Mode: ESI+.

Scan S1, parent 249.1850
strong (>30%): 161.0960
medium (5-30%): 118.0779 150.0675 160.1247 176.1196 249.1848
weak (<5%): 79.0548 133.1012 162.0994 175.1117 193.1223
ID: C16H25O2+; most likely C16H24O2 as [M+H]+. No structure assigned. Elutes at 955 s.
Peaks: 118.0779: C9H10+•; 150.0675: C9H10O2+•; 160.1247: C12H16+•; 161.0960: C11H13O+; 176.1196: C12H16O+•; 249.1848: precursor

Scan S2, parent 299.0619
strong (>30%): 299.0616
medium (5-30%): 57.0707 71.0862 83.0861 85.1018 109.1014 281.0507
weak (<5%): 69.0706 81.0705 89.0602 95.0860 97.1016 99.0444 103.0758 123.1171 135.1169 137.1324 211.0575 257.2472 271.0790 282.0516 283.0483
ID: Small ions: 99.0444 C5H7O2+, 97.1016 C7H13+, 95.0860 C7H11+, 89.0602 C4H9O2+, 85.1018 C6H13+, 83.0861 C6H11+, 81.0705 C6H9+, 71.0862 C5H11+, 69.0706 C5H9+. Elutes at 985 s.

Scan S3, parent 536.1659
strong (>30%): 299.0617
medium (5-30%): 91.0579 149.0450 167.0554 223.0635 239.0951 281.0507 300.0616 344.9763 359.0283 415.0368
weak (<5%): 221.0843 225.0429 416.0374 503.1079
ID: Likely siloxane background ion. Elutes at 1018 s.

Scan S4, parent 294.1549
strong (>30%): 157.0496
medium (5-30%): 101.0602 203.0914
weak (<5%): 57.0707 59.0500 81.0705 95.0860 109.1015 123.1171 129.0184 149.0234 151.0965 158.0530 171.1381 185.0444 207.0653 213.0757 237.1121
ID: [M+NH4]+ of C12H20O7; probably Triethyl citrate, CCOC(=O)CC(O)(CC(=O)OCC)C(=O)OCC or a near isomer. Likely class: Carboxylic acids and derivatives. Elutes at 1021 s.
Peaks: 101.0602: C5H9O2+; 157.0496: C7H9O4+; 203.0914: C9H15O5+
Structure candidates for C12H20O7 [M+NH4]+, most likely first: Triethyl citrate, CCOC(=O)CC(O)(CC(=O)OCC)C(=O)OCC 0.42; other 0.58

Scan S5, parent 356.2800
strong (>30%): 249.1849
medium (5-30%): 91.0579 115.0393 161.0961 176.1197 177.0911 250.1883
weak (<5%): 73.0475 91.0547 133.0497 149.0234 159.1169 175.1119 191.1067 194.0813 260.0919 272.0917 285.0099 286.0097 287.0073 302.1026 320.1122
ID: C20H38NO4+; most likely C20H34O4 as [M+NH4]+. No structure assigned. Much of the strong signal is not assigned to this ion. Elutes at 1187 s.

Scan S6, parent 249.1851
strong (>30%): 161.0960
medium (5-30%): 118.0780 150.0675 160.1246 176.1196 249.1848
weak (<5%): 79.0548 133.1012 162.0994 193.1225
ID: C16H25O2+; most likely C16H24O2 as [M+H]+. No structure assigned. Elutes at 1219 s.
Peaks: 118.0780: C9H10+•; 150.0675: C9H10O2+•; 160.1246: C12H16+•; 161.0960: C11H13O+; 176.1196: C12H16O+•; 249.1848: precursor

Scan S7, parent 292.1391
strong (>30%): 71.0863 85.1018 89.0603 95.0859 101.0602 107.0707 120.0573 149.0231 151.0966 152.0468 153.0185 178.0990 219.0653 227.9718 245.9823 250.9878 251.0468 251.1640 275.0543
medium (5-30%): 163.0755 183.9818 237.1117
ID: Tentative composition C12H22NO7+. Elutes at 1220 s.
Peaks: 71.0863: C5H11+; 85.1018: C6H13+; 89.0603: C4H9O2+; 95.0859: C7H11+; 101.0602: C5H9O2+; 107.0707: C4H11O3+; 120.0573: C8H8O+•; 149.0231: C8H5O3+; 151.0966: C6H15O4+; 152.0468: C8H8O3+•; 153.0185: C7H5O4+; 163.0755: C10H11O2+; 178.0990: C11H14O2+•

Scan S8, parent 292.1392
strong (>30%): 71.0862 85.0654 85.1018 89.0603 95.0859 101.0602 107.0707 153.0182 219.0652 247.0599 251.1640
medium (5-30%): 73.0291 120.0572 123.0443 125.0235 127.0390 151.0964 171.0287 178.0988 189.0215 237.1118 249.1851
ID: Tentative composition C12H22NO7+. Elutes at 1283 s.
Peaks: 71.0862: C5H11+; 73.0291: C3H5O2+; 85.0654: C5H9O+; 85.1018: C6H13+; 89.0603: C4H9O2+; 95.0859: C7H11+; 101.0602: C5H9O2+; 107.0707: C4H11O3+; 120.0572: C8H8O+•; 123.0443: C7H7O2+; 125.0235: C6H5O3+; 127.0390: C6H7O3+; 151.0964: C6H15O4+; 153.0182: C7H5O4+; 178.0988: C11H14O2+•

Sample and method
Sample origin: Aspergillus nidulans
Instrument: Q Exactive
Preparation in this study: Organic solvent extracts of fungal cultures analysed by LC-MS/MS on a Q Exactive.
Strain: FGSC A4
Extract: organic solvent extract
Genotype: rpdA knockdown
Title: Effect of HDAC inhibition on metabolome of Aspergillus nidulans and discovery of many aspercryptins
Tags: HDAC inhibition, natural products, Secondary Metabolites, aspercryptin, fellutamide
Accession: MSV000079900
